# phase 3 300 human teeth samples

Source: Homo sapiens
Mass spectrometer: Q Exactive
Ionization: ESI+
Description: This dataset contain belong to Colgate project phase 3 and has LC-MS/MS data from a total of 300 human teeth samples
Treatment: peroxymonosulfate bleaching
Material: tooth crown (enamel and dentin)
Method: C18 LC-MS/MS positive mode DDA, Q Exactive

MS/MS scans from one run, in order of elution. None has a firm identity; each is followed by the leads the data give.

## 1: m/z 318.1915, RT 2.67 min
70.066 100; 86.097 16; 97.065 12 "C6H9O+"; 101.060 26 "C5H9O2+"; 109.065 11 "C7H9O+"; 111.044 10 "C6H7O2+"; 115.076 13 "C6H11O2+"; 120.081 13; 123.081 17 "C8H11O+ (C7H17NO5 lost)"; 137.097 11 "C9H13O+ (C6H15NO5 lost)"; 139.076 11 "C8H11O2+ (C7H17NO4 lost)"; 169.086 17 "C9H13O3+ (C6H15NO3 lost)"; 225.113 17 "C12H17O4+ (C3H11NO2 lost)"; 265.143 10
Interpretation: The ion is C15H28NO6+. A better scan would help confirm this. Estimated probability 0.96.

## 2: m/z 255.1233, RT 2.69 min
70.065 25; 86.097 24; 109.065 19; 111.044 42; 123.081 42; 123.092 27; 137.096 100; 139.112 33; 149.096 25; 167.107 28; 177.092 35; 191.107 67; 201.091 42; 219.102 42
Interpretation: Neutral losses: 2 H2O to 219.102, 3 H2O to 201.091, CH2O2 + H2O to 191.107, C5H8O4 to 123.081. Low-mass fragments fit 167.107 C10H15O2+, 149.096 C10H13O+, 139.112 C9H15O+, 137.096 C9H13O+, 123.092 C7H11N2+, 123.081 C8H11O+, 111.044 C6H7O2+, 109.065 C7H9O+, 86.097 C5H12N+, 70.065 C4H8N+. Possible markers: 86.097 (leucine or isoleucine immonium), 70.065 (proline immonium). No confident formula. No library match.

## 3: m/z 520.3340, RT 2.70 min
70.066 16; 84.045 4; 86.060 5; 86.097 8; 87.044 14 "C4H7O2+"; 89.060 100 "C4H9O2+"; 101.071 10; 120.081 5; 132.102 5; 133.086 56 "C6H13O3+"; 136.076 11; 177.102 9; 193.097 7; 445.917 3
Interpretation: Tentative composition C22H50NO12+. Likely class: Organooxygen compounds. Estimated probability 0.79.

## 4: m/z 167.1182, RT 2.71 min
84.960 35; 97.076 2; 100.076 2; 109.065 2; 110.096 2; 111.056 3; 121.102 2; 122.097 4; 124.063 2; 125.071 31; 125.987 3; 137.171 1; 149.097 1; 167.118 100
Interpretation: The ion is C9H15N2O+.

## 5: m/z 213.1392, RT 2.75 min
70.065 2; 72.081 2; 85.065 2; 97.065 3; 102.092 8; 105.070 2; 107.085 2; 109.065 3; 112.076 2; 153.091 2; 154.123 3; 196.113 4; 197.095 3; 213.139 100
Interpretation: Tentative composition C14H17N2+.

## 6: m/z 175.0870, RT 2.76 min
96.045 30 "C5H6NO+ (C5H5N lost)"; 110.060 97 "C6H8NO+ (C4H3N lost)"; 117.070 75 "C9H9+ (CH2N2O lost)"; 118.066 28 "C8H8N+ (C2H3NO lost)"; 120.081 34 "C8H10N+ (C2HNO lost)"; 132.082 57 "C9H10N+ (HNCO lost)"; 134.097 38; 135.092 30; 136.077 52 "C8H10NO+ (C2HN lost)"; 149.072 30 "C8H9N2O+ (C2H2 lost)"; 149.107 100; 150.092 50; 159.118 43; 160.077 53
Interpretation: Tentative composition C10H11N2O+. Estimated probability 0.52.

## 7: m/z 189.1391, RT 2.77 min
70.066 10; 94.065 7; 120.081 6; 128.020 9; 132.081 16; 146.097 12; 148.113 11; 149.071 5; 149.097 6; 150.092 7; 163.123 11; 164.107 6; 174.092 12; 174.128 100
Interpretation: Tentative composition C12H17N2+.

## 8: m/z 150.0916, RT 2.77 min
58.066 37 "C3H8N+ (C6H4O lost)"; 59.073 36; 93.070 90 "C7H9+ (C2H3NO lost)"; 96.044 54 "C5H6NO+ (C4H6 lost)"; 100.024 32; 109.102 35; 110.009 54; 110.060 54 "C6H8NO+ (C3H4 lost)"; 111.081 84 "C7H11O+ (C2HN lost)"; 124.076 83 "C7H10NO+ (C2H2 lost)"; 128.019 100; 129.021 34; 130.017 35; 134.097 31
Interpretation: The ion is C9H12NO+. Estimated probability 0.93.

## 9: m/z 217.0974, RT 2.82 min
56.050 4 "C3H6N+ (C9H7NO2 lost)"; 97.065 6 "C6H9O+ (C6H4N2O lost)"; 105.070 6 "C8H9+ (C4H4N2O2 lost)"; 111.044 3 "C6H7O2+ (C6H6N2 lost)"; 113.060 6 "C6H9O2+ (C6H4N2 lost)"; 123.080 4 "C8H11O+ (C4H2N2O lost)"; 131.050 4 "C9H7O+ (C3H6N2O lost)"; 137.096 4; 155.107 9; 172.076 6 "C11H10NO+ (CH3NO lost)"; 183.102 7; 200.107 3; 201.113 10; 217.097 100 "precursor"
Interpretation: C12H13N2O2+; most likely C12H12N2O2 as [M+H]+. No structure assigned. Estimated probability 0.88.

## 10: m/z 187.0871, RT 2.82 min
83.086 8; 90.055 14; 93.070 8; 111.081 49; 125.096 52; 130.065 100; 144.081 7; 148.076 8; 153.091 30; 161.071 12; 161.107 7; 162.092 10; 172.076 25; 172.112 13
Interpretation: Tentative composition C11H11N2O+. A better scan would help confirm this.

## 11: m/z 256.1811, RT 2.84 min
86.097 75 "C5H12N+ (C11H10N2 lost)"; 97.065 12; 111.044 12; 123.081 16; 123.092 94 "C7H11N2+ (C9H11N lost)"; 137.097 100; 139.076 13; 157.134 16; 179.107 10; 186.128 11 "C13H16N+ (C3H6N2 lost)"; 225.139 12 "C15H17N2+ (CH5N lost)"; 238.123 10; 239.154 19 "C16H19N2+ (NH3 lost)"; 256.181 33 "precursor"
Interpretation: Tentative composition C16H22N3+. Another ion of the same compound would help confirm this. Estimated probability 0.87.

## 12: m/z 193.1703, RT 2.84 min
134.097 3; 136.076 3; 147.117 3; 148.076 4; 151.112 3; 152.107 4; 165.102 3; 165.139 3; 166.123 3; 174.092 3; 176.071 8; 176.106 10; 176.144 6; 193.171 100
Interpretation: The ion is C12H21N2+. A better scan would help confirm this.

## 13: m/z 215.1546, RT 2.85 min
70.065 3 "C4H8N+ (C10H11N lost)"; 72.081 3 "C4H10N+ (C10H9N lost)"; 86.097 4 "C5H12N+ (C9H7N lost)"; 95.086 3 "C7H11+ (C7H8N2 lost)"; 97.065 6; 109.101 3 "C8H13+ (C6H6N2 lost)"; 123.081 6; 170.155 3; 172.113 3 "C12H14N+ (C2H5N lost)"; 179.107 3; 188.071 3; 196.134 3; 198.128 21 "C14H16N+ (NH3 lost)"; 215.155 100 "precursor"
Interpretation: Tentative composition C14H19N2+. Estimated probability 0.89.

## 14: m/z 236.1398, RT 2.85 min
67.055 12 "C5H7+ (C7H11N3O2 lost)"; 70.066 25 "C4H8N+ (C8H10N2O2 lost)"; 84.081 11 "C5H10N+ (C7H8N2O2 lost)"; 93.045 21 "C5H5N2+ (C7H13NO2 lost)"; 99.081 10 "C6H11O+ (C6H7N3O lost)"; 116.107 100 "C6H14NO+ (C6H4N2O lost)"; 162.066 13 "C8H8N3O+ (C4H10O lost)"; 176.108 11 "C11H14NO+ (CH4N2O lost)"; 191.120 15; 204.115 16; 218.154 13; 219.114 10 "C12H15N2O2+ (NH3 lost)"; 219.150 10; 236.141 23 "precursor"
Interpretation: C12H18N3O2+; most likely C12H17N3O2 as [M+H]+. No structure assigned. A better scan would help confirm this. Estimated probability 0.73.

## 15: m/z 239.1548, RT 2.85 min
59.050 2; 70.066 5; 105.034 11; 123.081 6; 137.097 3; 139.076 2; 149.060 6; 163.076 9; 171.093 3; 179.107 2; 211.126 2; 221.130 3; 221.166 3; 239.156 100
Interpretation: Tentative composition C16H19N2+. Another ion of the same compound would help confirm this.

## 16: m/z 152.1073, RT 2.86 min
58.066 4 "C3H8N+ (C6H6O lost)"; 59.073 6; 93.070 7 "C7H9+ (C2H5NO lost)"; 96.044 9 "C5H6NO+ (C4H8 lost)"; 96.081 4 "C6H10N+ (C3H4O lost)"; 107.086 6 "C8H11+ (CH3NO lost)"; 110.009 6; 110.060 4 "C6H8NO+ (C3H6 lost)"; 111.081 8 "C7H11O+ (C2H3N lost)"; 124.076 10 "C7H10NO+ (C2H4 lost)"; 128.020 13; 129.021 7; 134.097 5 "C9H12N+ (H2O lost)"; 152.107 100 "precursor"
Interpretation: The ion is C9H14NO+. Estimated probability 0.99.

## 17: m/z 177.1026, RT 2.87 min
70.065 40 "C4H8N+ (C6H5NO lost)"; 82.065 25 "C5H8N+ (C5H5NO lost)"; 94.065 26 "C6H8N+ (C4H5NO lost)"; 105.070 62 "C8H9+ (C2H4N2O lost)"; 120.081 36 "C8H10N+ (C2H3NO lost)"; 122.096 27 "C8H12N+ (C2HNO lost)"; 123.092 19 "C7H11N2+ (C3H2O lost)"; 134.097 100 "C9H12N+ (HNCO lost)"; 136.112 19; 137.071 17 "C7H9N2O+ (C3H4 lost)"; 137.097 50 "C9H13O+ (CN2 lost)"; 137.107 17; 148.076 28 "C9H10NO+ (CH3N lost)"; 162.091 42
Interpretation: Tentative composition C10H13N2O+. Estimated probability 0.67.
Ranked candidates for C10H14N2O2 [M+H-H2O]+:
O=C1C2CCCN2C(=O)C2CCCN12 (14%)
something else (86%)

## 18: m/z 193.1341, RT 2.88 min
70.065 3 "C4H8N+ (C7H9NO lost)"; 96.081 3 "C6H10N+ (C5H7NO lost)"; 98.060 4 "C5H8NO+ (C6H9N lost)"; 105.070 2 "C8H9+ (C3H8N2O lost)"; 134.097 3 "C9H12N+ (C2H5NO lost)"; 148.076 2 "C9H10NO+ (C2H7N lost)"; 151.087 3 "C8H11N2O+ (C3H6 lost)"; 151.112 3 "C10H15O+ (CH2N2 lost)"; 165.102 3 "C9H13N2O+ (C2H4 lost)"; 165.139 8 "C10H17N2+ (CO lost)"; 176.071 3; 176.107 6 "C11H14NO+ (NH3 lost)"; 176.144 9; 193.134 100 "precursor"
Interpretation: Tentative composition C11H17N2O+. Estimated probability 0.52.

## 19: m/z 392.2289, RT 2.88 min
70.066 46; 86.060 19; 86.097 24; 95.049 27 "C6H7O+"; 97.065 51 "C6H9O+"; 99.044 21 "C5H7O2+"; 101.060 28 "C5H9O2+"; 109.065 24 "C7H9O+"; 113.060 18 "C6H9O2+"; 115.076 25 "C6H11O2+"; 123.081 34 "C8H11O+"; 139.076 21 "C8H11O2+"; 149.024 100 "C8H5O3+"; 169.086 20 "C9H13O3+"
Interpretation: The ion is C18H34NO8+. A better scan would help confirm this. Estimated probability 0.94.

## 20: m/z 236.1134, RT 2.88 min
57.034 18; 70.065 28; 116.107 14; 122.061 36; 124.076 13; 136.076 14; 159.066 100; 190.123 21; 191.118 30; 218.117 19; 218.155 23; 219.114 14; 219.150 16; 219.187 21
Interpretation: Low-mass fragments fit 159.066 C7H11O4+, 116.107 C6H14NO+, 70.065 C4H8N+, 57.034 C3H5O+. Possible markers: 70.065 (proline immonium). Tentative formulas, best first: C9H18NO6+ 0.40. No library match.

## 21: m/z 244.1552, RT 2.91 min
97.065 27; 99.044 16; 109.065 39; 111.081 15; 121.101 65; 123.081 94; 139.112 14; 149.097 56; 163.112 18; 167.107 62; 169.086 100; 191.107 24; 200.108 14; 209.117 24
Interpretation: Neutral losses: H2O + NH3 to 209.117. Tentative formulas, best first: C12H22NO4+ 0.82. Assuming C12H22NO4+: assigned ions: 209.117 C12H17O3+, 191.107 C12H15O2+, 169.086 C9H13O3+, 167.107 C10H15O2+, 163.112 C11H15O+, 149.097 C10H13O+, 139.112 C9H15O+, 123.081 C8H11O+, 121.101 C9H13+, 111.081 C7H11O+, 109.065 C7H9O+, 99.044 C5H7O2+, 97.065 C6H9O+. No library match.

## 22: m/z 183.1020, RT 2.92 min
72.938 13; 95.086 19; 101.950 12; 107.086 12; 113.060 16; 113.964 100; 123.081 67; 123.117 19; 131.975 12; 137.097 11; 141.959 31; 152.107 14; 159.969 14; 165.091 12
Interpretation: C10H15O3+; most likely C10H14O3 as [M+H]+. No structure assigned. Some main peaks are unassigned, so the spectrum may be mixed.

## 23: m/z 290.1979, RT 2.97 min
70.066 15; 95.085 12 "C7H11+ (C7H17NO5 lost)"; 97.065 22 "C6H9O+ (C8H19NO4 lost)"; 99.044 16 "C5H7O2+ (C9H21NO3 lost)"; 101.060 27 "C5H9O2+ (C9H19NO3 lost)"; 109.065 25 "C7H9O+ (C7H19NO4 lost)"; 111.044 13 "C6H7O2+ (C8H21NO3 lost)"; 113.060 11 "C6H9O2+ (C8H19NO3 lost)"; 123.081 24 "C8H11O+ (C6H17NO4 lost)"; 127.076 30 "C7H11O2+ (C7H17NO3 lost)"; 139.112 15 "C9H15O+ (C5H13NO4 lost)"; 167.107 17; 169.086 100; 227.128 20 "C12H19O4+ (C2H9NO lost)"
Interpretation: C14H28NO5+; most likely C14H24O5 as [M+NH4]+. No structure assigned. Estimated probability 0.88.

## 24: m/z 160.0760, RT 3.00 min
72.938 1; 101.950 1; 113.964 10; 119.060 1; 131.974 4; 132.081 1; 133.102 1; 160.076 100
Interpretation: The ion is C10H10NO+. A better scan would help confirm this.

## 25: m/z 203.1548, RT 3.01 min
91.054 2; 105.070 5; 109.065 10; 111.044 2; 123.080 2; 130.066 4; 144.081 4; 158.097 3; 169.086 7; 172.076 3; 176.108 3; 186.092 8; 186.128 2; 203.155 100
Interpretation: Tentative composition C13H19N2+. A better scan would help confirm this.

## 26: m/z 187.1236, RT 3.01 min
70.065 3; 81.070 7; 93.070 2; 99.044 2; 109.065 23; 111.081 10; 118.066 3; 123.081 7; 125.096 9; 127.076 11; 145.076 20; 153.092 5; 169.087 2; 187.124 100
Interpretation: Tentative composition C12H15N2+. A better scan would help confirm this.

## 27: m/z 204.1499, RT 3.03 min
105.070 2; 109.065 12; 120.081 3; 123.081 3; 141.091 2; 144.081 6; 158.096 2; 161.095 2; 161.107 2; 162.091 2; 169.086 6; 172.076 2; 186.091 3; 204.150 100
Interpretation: Low-mass fragments fit 161.107 C10H13N2+, 158.096 C11H12N+, 144.081 C10H10N+, 120.081 C8H10N+, 105.070 C8H9+. Possible markers: 120.081 (phenylalanine immonium). No confident formula. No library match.

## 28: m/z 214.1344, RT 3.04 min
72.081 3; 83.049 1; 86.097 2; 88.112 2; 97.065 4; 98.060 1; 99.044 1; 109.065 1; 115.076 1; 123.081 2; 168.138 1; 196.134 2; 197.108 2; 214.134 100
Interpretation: Tentative composition C13H16N3+. A better scan would help confirm this.

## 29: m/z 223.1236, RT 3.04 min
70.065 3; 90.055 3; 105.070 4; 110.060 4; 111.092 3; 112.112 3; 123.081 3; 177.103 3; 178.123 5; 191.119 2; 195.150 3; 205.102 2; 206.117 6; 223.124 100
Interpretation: Low-mass fragments fit 105.070 C8H9+, 90.055 C3H8NO2+, 70.065 C4H8N+. Possible markers: 70.065 (proline immonium). No confident formula. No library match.
